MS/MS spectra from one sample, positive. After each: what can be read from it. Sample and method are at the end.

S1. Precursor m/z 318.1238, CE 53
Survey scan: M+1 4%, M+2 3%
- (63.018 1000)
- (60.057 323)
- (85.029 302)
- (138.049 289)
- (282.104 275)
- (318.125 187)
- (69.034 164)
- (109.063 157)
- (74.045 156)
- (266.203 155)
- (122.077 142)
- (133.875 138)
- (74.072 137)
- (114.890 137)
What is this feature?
Mass differences fit 2 H2O to 282.104. Formula: undetermined. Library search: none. Retention time: 7.4 min.

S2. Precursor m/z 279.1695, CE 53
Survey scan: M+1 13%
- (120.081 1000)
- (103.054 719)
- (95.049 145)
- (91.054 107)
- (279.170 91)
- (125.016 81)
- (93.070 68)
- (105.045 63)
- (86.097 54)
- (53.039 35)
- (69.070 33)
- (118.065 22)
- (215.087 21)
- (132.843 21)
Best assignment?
Tentatively 2-[[(2S)-2-amino-3-phenylpropanoyl]amino]hexanoic acid, CCCCC(NC(=O)C(N)Cc1ccccc1)C(=O)O or a related isomer (C15H22N2O3, [M+H]+). Likely class: Carboxylic acids and derivatives. Retention time: 7.2 min.
Fragment ions: m/z 279.170 C15H23N2O3+ (precursor); m/z 120.081 C8H10N+; m/z 105.045 C6H5N2+; m/z 103.054 C8H7+; m/z 95.049 C6H7O+; m/z 93.070 C7H9+; m/z 91.054 C7H7+; m/z 86.097 C5H12N+

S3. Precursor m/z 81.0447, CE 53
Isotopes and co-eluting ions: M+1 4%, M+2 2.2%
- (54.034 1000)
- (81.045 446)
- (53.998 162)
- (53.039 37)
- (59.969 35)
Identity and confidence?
Likely formula C4H4N2 ([M+H]+, ion C4H5N2+). Retention time: 7.2 min.
Candidates for C4H4N2 [M+H]+, with the chance of each: Pyrimidine, c1cncnc1 (29%); Pyridazine, c1ccnnc1 (7%); Pyrazine, c1cnccn1 (7%); other (57%)
Fragment ions: m/z 81.045 C4H5N2+ (precursor); m/z 54.034 C3H4N+ loss of HCN

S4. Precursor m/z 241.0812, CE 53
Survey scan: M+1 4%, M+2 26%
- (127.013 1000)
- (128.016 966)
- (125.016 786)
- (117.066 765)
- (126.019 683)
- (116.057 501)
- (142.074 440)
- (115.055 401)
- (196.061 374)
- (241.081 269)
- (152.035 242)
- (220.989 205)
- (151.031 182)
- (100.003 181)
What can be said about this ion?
Ion formula probably C12H15ClNO2+. What was isolated is the M+1 isotope of that ion. Retention time: 7.0 min.

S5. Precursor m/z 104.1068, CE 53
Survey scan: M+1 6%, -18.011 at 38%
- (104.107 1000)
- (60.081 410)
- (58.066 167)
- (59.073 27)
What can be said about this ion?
Tentatively Choline, C[N+](C)(C)CCO or a related isomer (C5H14NO, [M]+). Retention time: 7.4 min.
Candidates for C5H14NO [M]+, with the chance of each: Choline, C[N+](C)(C)CCO (47%); other (53%)
Fragment ions: m/z 104.107 C5H14NO+ (precursor); m/z 60.081 C3H10N+ loss of C2H4O; m/z 58.066 C3H8N+ loss of C2H6O

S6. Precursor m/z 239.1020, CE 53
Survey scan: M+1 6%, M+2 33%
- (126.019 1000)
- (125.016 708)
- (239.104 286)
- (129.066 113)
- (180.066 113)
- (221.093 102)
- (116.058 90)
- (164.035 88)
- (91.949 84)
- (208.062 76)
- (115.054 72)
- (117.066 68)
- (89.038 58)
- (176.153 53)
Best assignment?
Composition C13H17ClNO+; not identified further. What was isolated is the M+1 isotope of that ion. Retention time: 7.0 min.

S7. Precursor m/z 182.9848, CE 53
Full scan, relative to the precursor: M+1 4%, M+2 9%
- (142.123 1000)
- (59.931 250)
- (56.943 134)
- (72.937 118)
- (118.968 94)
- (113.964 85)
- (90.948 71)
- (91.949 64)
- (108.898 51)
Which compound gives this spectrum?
Likely inorganic or metal-containing ion. Retention time: 7.3 min.

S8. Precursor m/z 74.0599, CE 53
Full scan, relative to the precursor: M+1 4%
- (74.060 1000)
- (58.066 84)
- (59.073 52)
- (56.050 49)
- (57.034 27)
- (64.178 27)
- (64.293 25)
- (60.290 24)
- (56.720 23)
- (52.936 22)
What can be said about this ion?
Likely formula C3H7NO ([M+H]+, ion C3H8NO+). Retention time: 7.1 min.

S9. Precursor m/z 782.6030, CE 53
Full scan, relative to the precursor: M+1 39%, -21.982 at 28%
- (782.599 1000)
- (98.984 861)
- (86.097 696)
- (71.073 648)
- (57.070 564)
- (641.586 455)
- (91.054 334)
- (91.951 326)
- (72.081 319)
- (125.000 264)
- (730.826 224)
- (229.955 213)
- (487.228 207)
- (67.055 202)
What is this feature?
Mass differences fit C2H8NO4P to 641.586. Formula: undetermined. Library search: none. Retention time: 7.1 min.

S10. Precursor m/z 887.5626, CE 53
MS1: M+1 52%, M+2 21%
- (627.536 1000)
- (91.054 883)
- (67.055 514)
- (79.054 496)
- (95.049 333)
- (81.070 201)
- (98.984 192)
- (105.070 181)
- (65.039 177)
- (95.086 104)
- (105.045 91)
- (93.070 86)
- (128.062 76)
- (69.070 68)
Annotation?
Tentatively the lipid PI 38:4 (C47H83O13P, [M+H]+). Retention time: 7.1 min.
Fragment ions: m/z 627.536 C41H71O4+; m/z 105.070 C8H9+; m/z 98.984 H4O4P+; m/z 95.086 C7H11+; m/z 95.049 C6H7O+; m/z 93.070 C7H9+; m/z 91.054 C7H7+; m/z 81.070 C6H9+; m/z 79.054 C6H7+; m/z 69.070 C5H9+; m/z 67.055 C5H7+; m/z 65.039 C5H5+

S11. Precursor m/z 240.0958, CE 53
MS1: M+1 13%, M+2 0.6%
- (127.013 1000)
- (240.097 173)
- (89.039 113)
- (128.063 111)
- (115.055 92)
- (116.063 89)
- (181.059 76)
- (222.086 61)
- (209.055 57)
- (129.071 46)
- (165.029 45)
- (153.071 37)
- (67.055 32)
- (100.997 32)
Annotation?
Composition C13H17ClNO+; not identified further. What was isolated is the M+2 isotope of that ion. Retention time: 7.3 min.

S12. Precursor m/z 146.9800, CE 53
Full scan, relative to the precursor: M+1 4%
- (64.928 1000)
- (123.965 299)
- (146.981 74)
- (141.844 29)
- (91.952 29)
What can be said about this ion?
Likely inorganic or metal-containing ion. Retention time: 7.4 min.

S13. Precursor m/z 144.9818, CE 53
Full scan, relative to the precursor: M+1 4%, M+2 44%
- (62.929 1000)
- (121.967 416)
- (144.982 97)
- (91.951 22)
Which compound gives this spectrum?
Likely inorganic or metal-containing ion. Retention time: 7.3 min.

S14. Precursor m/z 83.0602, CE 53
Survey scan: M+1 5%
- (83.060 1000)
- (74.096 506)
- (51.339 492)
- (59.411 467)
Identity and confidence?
Composition C4H7N2+; not identified further. This scan alone may not settle the call. Retention time: 7.3 min.

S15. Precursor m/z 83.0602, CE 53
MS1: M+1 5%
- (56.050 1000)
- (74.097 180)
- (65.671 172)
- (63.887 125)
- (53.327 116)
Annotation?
Likely formula C4H6N2 ([M+H]+, ion C4H7N2+). Retention time: 7.3 min.
Candidates for C4H6N2 [M+H]+, with the chance of each: Fomepizole, Cc1cn[nH]c1 (38%); 1-Methylimidazole, Cn1ccnc1 (13%); 4-methylimidazole, Cc1cnc[nH]1 (6%); other (43%)
Fragment ions: m/z 56.050 C3H6N+ loss of HCN

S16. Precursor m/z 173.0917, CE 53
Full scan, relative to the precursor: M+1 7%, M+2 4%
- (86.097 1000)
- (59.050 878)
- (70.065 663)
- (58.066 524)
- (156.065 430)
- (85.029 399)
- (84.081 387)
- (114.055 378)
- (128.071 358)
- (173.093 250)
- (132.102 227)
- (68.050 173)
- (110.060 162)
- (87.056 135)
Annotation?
Tentatively prop-2-enyl (2S)-2,4-diamino-4-oxobutanoate, C=CCOC(=O)C(N)CC(N)=O (C7H12N2O3, [M+H]+). Retention time: 7.4 min.
Candidates for C7H12N2O3 [M+H]+, with the chance of each: prop-2-enyl (2S)-2,4-diamino-4-oxobutanoate, C=CCOC(=O)C(N)CC(N)=O (54%); 4-amino-4-oxo-2-(prop-2-enylamino)butanoic acid, C=CCNC(CC(N)=O)C(=O)O (4%); other (42%)
Fragment ions: m/z 173.093 C7H13N2O3+ (precursor); m/z 156.065 C7H10NO3+ loss of NH3; m/z 128.071 C6H10NO2+ loss of CH3NO; m/z 114.055 C5H8NO2+ loss of C2H5NO; m/z 110.060 C6H8NO+ loss of CH5NO2; m/z 87.056 C3H7N2O+ loss of C4H6O2; m/z 86.097 C5H12N+ loss of C2HNO3; m/z 85.029 C4H5O2+ loss of C3H8N2O; m/z 84.081 C5H10N+ loss of C2H3NO3; m/z 70.065 C4H8N+; m/z 68.050 C4H6N+; m/z 59.050 C3H7O+; m/z 58.066 C3H8N+

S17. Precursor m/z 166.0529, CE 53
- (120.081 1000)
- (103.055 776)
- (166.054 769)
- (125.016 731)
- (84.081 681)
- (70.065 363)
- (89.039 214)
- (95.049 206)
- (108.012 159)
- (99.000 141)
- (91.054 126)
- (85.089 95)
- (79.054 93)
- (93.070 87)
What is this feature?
Ion formula probably C5H12NO3S+. This spectrum alone may not be enough to confirm it. Much of the strong signal is not assigned to this ion. The spectrum may be mixed. Retention time: 7.4 min.

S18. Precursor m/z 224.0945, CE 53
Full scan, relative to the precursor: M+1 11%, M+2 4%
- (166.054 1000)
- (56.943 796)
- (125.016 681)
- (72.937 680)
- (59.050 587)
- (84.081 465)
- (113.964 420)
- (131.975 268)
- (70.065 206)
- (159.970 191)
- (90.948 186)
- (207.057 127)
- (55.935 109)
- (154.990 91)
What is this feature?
Formula: undetermined. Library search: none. Retention time: 7.4 min.

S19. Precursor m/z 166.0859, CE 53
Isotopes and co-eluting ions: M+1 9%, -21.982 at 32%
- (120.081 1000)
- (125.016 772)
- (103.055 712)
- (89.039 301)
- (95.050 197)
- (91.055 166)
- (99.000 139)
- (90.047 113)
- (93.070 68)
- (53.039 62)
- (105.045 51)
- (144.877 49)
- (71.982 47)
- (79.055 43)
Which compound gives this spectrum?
[M+H]+ of C9H11NO2; probably Phenylalanine, NC(Cc1ccccc1)C(=O)O or a near isomer. Retention time: 7.2 min.
Candidates for C9H11NO2 [M+H]+, with the chance of each: Phenylalanine, NC(Cc1ccccc1)C(=O)O (46%); other (54%)
Fragment ions: m/z 120.081 C8H10N+ loss of CH2O2; m/z 103.055 C8H7+ loss of CH5NO2; m/z 95.050 C6H7O+ loss of C3H5NO; m/z 93.070 C7H9+ loss of C2H3NO2; m/z 91.055 C7H7+ loss of C2H5NO2; m/z 90.047 C7H6+•; m/z 89.039 C7H5+ loss of C2H7NO2; m/z 79.055 C6H7+ loss of C3H5NO2; m/z 53.039 C4H5+

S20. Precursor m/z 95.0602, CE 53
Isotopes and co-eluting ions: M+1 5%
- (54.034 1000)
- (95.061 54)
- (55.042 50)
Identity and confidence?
Composition C5H7N2+; not identified further. Retention time: 7.3 min.
Fragment ions: m/z 95.061 C5H7N2+ (precursor); m/z 54.034 C3H4N+ loss of C2H3N

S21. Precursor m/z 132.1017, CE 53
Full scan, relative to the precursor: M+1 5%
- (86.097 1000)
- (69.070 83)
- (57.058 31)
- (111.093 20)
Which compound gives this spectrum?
Likely formula C6H13NO2 ([M+H]+, ion C6H14NO2+). Likely class: Carboxylic acids and derivatives. Retention time: 7.2 min.
Candidates for C6H13NO2 [M+H]+, with the chance of each: Isoleucine, CCC(C)C(N)C(=O)O (30%); Leucine, CC(C)CC(N)C(=O)O (11%); Norleucine, CCCCC(N)C(=O)O (5%); other (54%)
Fragment ions: m/z 86.097 C5H12N+ loss of CH2O2; m/z 69.070 C5H9+ loss of CH5NO2

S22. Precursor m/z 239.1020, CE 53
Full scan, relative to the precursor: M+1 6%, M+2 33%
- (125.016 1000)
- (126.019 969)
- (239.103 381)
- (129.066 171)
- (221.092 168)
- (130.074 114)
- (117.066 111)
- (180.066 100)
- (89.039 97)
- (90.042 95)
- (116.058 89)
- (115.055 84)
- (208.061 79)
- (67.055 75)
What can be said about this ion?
Composition C13H17ClNO+; not identified further. What was isolated is the M+1 isotope of that ion. Retention time: 7.4 min.

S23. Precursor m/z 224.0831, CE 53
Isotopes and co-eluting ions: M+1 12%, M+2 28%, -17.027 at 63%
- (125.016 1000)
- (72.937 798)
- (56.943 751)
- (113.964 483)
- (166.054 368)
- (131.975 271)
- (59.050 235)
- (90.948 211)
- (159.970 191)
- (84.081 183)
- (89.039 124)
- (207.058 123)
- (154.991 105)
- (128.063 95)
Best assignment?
Mass differences fit NH3 to 207.058. Formula: undetermined. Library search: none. Retention time: 7.4 min.

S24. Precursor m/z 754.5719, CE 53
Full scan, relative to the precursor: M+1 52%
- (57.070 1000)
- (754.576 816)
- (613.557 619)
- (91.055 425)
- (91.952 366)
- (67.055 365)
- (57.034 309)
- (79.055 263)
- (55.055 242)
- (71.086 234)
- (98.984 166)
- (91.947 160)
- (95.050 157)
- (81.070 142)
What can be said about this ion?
Mass differences fit C2H8NO4P to 613.557. Ranked ion formulas (unconfirmed): C43H81NO7P+, score 0.83. The first would be C43H80NO7P as [M+H]+. If C43H81NO7P+: main product ions: 613.557 C41H73O3+, 98.984 H4O4P+, 95.050 C6H7O+, 91.055 C7H7+, 81.070 C6H9+, 79.055 C6H7+, 71.086 C5H11+, 67.055 C5H7+, 57.070 C4H9+, 57.034 C3H5O+, 55.055 C4H7+. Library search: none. Retention time: 7.1 min.

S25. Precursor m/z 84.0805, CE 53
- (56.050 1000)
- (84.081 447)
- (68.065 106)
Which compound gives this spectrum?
Composition C5H10N+; not identified further. This scan alone may not settle the call. The spectrum may be mixed. Retention time: 7.2 min.
Candidates for C5H9N [M+H]+, with the chance of each: Pentanenitrile, CCCCC#N (13%); 2-Methylbutyronitrile, CCC(C)C#N (5%); 1-methyl-1-azaspiro[2.2]pentane, CN1CC12CC2 (3%); other (79%)
Fragment ions: m/z 84.081 C5H10N+ (precursor); m/z 56.050 C3H6N+ loss of C2H4

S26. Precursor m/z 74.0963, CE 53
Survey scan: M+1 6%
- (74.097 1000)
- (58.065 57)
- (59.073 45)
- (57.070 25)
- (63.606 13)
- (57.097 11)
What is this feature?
Composition C4H12N+; not identified further. Likely class: Organonitrogen compounds. Retention time: 7.1 min.
Candidates, with the chance of each: Tetramethylammonium, C[N+](C)(C)C as [M]+ (30%); N,N-Dimethylethylamine, CCN(C)C as [M+H]+ (9%); other (61%)
Fragment ions: m/z 74.097 C4H12N+ (precursor); m/z 58.065 C3H8N+ loss of CH4; m/z 57.070 C4H9+ loss of NH3

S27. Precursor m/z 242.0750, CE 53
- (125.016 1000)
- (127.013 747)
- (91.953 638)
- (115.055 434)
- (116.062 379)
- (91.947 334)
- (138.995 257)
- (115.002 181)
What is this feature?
Composition C12H15ClNO2+; not identified further. What was isolated is the M+2 isotope of that ion. The spectrum may be mixed. Retention time: 7.1 min.

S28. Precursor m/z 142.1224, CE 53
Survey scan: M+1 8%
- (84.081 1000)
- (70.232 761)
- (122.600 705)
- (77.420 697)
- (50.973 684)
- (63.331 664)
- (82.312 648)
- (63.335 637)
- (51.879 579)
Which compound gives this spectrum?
Composition C8H16NO+; not identified further. This scan alone may not settle the call. Much of the strong signal is not assigned to this ion. Retention time: 7.2 min.

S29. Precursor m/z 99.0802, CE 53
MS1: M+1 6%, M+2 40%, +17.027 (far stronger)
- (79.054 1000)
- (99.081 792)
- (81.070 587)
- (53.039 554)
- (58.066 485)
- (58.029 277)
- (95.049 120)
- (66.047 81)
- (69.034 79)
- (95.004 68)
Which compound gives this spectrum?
Likely formula C6H10O ([M+H]+, ion C6H11O+). Retention time: 7.3 min.

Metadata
Species: Rattus norvegicus
Instrument: Thermo Q Exactive Orbitrap
Health: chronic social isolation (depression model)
Time: 3 weeks treatment
Dose: 15 mg/kg/day
Treatment: fluoxetine
Material: serum
This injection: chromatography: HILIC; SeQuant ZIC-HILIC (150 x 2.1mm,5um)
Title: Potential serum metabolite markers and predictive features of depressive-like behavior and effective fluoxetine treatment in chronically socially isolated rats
